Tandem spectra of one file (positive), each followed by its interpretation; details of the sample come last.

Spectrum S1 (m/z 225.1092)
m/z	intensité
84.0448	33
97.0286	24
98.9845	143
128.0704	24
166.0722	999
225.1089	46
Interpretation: Ion formula probably C8H13N6O2+. tR 61 s.
Peak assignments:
- 166.0722 = C6H8N5O+ loss of C2H5NO
- 225.1089 = C8H13N6O2+ precursor

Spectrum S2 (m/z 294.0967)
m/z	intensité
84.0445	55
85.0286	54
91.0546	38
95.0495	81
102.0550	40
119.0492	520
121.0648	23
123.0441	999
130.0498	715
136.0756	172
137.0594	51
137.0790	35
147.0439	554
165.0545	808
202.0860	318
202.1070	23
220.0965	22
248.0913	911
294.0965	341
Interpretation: Ion C14H16NO6+, likely [M+H]+ of C14H15NO6; structure open. tR 102 s.
Ranked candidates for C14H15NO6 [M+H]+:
- O=C(O)C1CC(=O)N(C(Cc2ccc(O)cc2)C(=O)O)C1: 22%
- O=C(O)C1CCC(=O)N1C(Cc1ccc(O)cc1)C(=O)O (in silico): 15%
- other: 63%
Peak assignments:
- 84.0445 = C4H6NO+
- 85.0286 = C4H5O2+
- 95.0495 = C6H7O+ loss of C8H9NO5
- 102.0550 = C4H8NO2+ loss of C10H8O4
- 119.0492 = C8H7O+ loss of C6H9NO5
- 123.0441 = C7H7O2+ loss of C7H9NO4
- 130.0498 = C5H8NO3+ loss of C9H8O3
- 136.0756 = C8H10NO+ loss of C6H6O5
- 137.0594 = C8H9O2+ loss of C6H7NO4
- 147.0439 = C9H7O2+ loss of C5H9NO4
- 165.0545 = C9H9O3+ loss of C5H7NO3
- 202.0860 = C12H12NO2+ loss of C2H4O4
- 248.0913 = C13H14NO4+ loss of CH2O2
- 294.0965 = C14H16NO6+ precursor

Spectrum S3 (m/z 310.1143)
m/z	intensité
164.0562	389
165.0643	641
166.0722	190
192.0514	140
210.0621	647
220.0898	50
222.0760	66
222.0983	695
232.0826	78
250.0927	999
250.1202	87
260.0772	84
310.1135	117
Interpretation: Ion C12H16N5O5+, likely [M+H]+ of C12H15N5O5; structure open. tR 219 s.
Peak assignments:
- 192.0514 = C7H6N5O2+ loss of C5H10O3
- 210.0621 = C7H8N5O3+ loss of C5H8O2
- 222.0983 = C9H12N5O2+ loss of C3H4O3
- 232.0826 = C10H10N5O2+ loss of C2H6O3
- 310.1135 = C12H16N5O5+ precursor

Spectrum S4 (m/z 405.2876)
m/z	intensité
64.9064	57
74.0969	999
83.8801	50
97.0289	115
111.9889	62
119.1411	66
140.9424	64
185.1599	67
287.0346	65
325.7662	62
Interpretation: By mass alone: 97.0289 C5H5O2+, 74.0969 C4H12N+. No formula scored well. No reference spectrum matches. tR 173 s.

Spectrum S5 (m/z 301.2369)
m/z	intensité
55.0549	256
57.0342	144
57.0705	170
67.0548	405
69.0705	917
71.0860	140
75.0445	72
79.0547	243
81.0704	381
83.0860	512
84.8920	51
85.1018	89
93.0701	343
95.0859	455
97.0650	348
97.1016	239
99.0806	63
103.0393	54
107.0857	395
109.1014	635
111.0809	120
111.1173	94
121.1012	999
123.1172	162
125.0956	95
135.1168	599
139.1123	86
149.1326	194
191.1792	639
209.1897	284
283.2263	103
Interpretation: A weak lead: MG 14:1, C17H32O4, [M+H]+. tR 646 s.
Peak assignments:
- 55.0549 = C4H7+
- 57.0342 = C3H5O+
- 57.0705 = C4H9+
- 67.0548 = C5H7+
- 69.0705 = C5H9+
- 71.0860 = C5H11+
- 75.0445 = C3H7O2+
- 79.0547 = C6H7+
- 81.0704 = C6H9+
- 83.0860 = C6H11+
- 85.1018 = C6H13+
- 93.0701 = C7H9+
- 95.0859 = C7H11+
- 97.0650 = C6H9O+
- 97.1016 = C7H13+
- 99.0806 = C6H11O+
- 103.0393 = C4H7O3+ loss of C13H26O
- 107.0857 = C8H11+ loss of C9H22O4
- 109.1014 = C8H13+ loss of C9H20O4
- 111.0809 = C7H11O+ loss of C10H22O3
- 111.1173 = C8H15+ loss of C9H18O4
- 121.1012 = C9H13+ loss of C8H20O4
- 123.1172 = C9H15+ loss of C8H18O4
- 125.0956 = C8H13O+ loss of C9H20O3
- 135.1168 = C10H15+ loss of C7H18O4
- 139.1123 = C9H15O+ loss of C8H18O3
- 149.1326 = C11H17+ loss of C6H16O4
- 191.1792 = C14H23+ loss of C3H10O4
- 209.1897 = C14H25O+ loss of C3H8O3
- 283.2263 = C17H31O3+ loss of H2O

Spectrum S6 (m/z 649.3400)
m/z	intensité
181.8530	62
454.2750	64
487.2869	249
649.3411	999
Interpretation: Composition C29H54NaO14+; not identified further. This ion alone may not settle the call. tR 628 s.

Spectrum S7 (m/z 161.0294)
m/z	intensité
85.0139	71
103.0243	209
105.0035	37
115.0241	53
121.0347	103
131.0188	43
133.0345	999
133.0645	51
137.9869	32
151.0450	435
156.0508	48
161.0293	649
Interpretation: Probably not a sample metabolite as such: magnesium adduct ion, MgC4H9O5+. tR 45 s.

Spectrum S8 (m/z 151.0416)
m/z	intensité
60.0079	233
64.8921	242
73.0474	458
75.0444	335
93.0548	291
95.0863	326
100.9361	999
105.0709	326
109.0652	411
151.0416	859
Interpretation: By mass alone: 93.0548 C3H9O3+, 75.0444 C3H7O2+. No formula scored well. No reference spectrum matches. tR 6 s.

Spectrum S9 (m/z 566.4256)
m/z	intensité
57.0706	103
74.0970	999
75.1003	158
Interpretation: By mass alone: 74.0970 C4H12N+. Candidate ion formulas, none certain: C29H60NO9+ 0.36. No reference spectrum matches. tR 705 s.

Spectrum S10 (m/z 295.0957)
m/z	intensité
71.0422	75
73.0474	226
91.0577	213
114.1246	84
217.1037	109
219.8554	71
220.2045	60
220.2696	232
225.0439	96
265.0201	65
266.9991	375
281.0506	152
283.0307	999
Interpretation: Reads as siloxane background ion. tR 113 s.

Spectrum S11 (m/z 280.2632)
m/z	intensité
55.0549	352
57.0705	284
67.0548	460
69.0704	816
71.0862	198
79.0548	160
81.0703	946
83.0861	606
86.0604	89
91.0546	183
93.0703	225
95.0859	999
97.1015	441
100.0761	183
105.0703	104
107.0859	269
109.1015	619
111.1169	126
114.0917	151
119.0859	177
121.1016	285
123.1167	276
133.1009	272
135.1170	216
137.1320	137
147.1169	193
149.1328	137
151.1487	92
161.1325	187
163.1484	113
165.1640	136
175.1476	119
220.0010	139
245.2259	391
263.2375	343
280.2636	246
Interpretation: A weak lead: FA 18:2 amide, C18H33NO, [M+H]+. tR 709 s.
Peak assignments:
- 55.0549 = C4H7+
- 57.0705 = C4H9+
- 67.0548 = C5H7+
- 69.0704 = C5H9+
- 71.0862 = C5H11+
- 79.0548 = C6H7+
- 81.0703 = C6H9+ loss of C12H25NO
- 83.0861 = C6H11+ loss of C12H23NO
- 86.0604 = C4H8NO+ loss of C14H26
- 91.0546 = C7H7+ loss of C11H27NO
- 93.0703 = C7H9+ loss of C11H25NO
- 95.0859 = C7H11+ loss of C11H23NO
- 97.1015 = C7H13+ loss of C11H21NO
- 100.0761 = C5H10NO+ loss of C13H24
- 105.0703 = C8H9+ loss of C10H25NO
- 107.0859 = C8H11+ loss of C10H23NO
- 109.1015 = C8H13+ loss of C10H21NO
- 111.1169 = C8H15+ loss of C10H19NO
- 114.0917 = C6H12NO+ loss of C12H22
- 119.0859 = C9H11+ loss of C9H23NO
- 121.1016 = C9H13+ loss of C9H21NO
- 123.1167 = C9H15+ loss of C9H19NO
- 133.1009 = C10H13+ loss of C8H21NO
- 135.1170 = C10H15+ loss of C8H19NO
- 137.1320 = C10H17+ loss of C8H17NO
- 147.1169 = C11H15+ loss of C7H19NO
- 149.1328 = C11H17+ loss of C7H17NO
- 151.1487 = C11H19+ loss of C7H15NO
- 163.1484 = C12H19+ loss of C6H15NO
- 165.1640 = C12H21+ loss of C6H13NO
- 245.2259 = C18H29+ loss of H2O + NH3
- 263.2375 = C18H31O+ loss of NH3
- 280.2636 = C18H34NO+ precursor

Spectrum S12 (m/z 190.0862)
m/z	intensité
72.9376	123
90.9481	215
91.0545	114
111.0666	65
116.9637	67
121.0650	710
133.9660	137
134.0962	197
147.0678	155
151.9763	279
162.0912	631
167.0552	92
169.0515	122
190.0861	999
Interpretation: Ion formula probably C11H12NO2+. The call may need more than this one scan. tR 355 s.
Peak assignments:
- 91.0545 = C7H7+ loss of C4H5NO2
- 121.0650 = C8H9O+ loss of C3H3NO
- 134.0962 = C9H12N+ loss of C2O2
- 147.0678 = C9H9NO+•
- 162.0912 = C10H12NO+ loss of CO
- 190.0861 = C11H12NO2+ precursor

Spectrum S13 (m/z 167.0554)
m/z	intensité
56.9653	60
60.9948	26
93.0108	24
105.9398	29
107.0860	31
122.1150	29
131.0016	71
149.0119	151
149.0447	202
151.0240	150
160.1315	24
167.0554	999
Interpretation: Losses from the precursor: H2O to 149.0447. By mass alone: 149.0447 C5H9O5+. No formula scored well. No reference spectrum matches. tR 321 s.

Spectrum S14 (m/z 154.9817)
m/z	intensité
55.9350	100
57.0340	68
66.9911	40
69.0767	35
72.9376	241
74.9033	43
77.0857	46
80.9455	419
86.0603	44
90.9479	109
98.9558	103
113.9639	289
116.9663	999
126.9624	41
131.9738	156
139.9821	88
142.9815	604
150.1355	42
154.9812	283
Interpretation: Reads as inorganic or metal-containing ion. tR 247 s.

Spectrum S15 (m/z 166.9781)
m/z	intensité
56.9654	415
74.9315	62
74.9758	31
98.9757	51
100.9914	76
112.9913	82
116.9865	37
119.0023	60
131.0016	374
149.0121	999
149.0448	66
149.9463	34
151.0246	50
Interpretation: Losses from the precursor: HCl to 131.0016. No formula scored well. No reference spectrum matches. tR 47 s.

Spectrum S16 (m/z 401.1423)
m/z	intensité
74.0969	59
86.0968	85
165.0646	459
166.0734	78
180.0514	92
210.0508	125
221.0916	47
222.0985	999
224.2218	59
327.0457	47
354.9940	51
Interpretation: By mass alone: 86.0968 C5H12N+, 74.0969 C4H12N+. No formula scored well. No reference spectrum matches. tR 143 s.

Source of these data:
Organism: Synechococcus elongatus
MS platform: Q Exactive HF
Preparation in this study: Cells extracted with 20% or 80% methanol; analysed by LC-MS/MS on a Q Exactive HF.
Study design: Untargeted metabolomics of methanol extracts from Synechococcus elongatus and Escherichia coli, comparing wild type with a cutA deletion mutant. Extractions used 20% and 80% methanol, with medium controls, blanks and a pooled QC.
This injection: extract: 80% methanol; genotype: cutA knockout; strain: PCC 7942
Study: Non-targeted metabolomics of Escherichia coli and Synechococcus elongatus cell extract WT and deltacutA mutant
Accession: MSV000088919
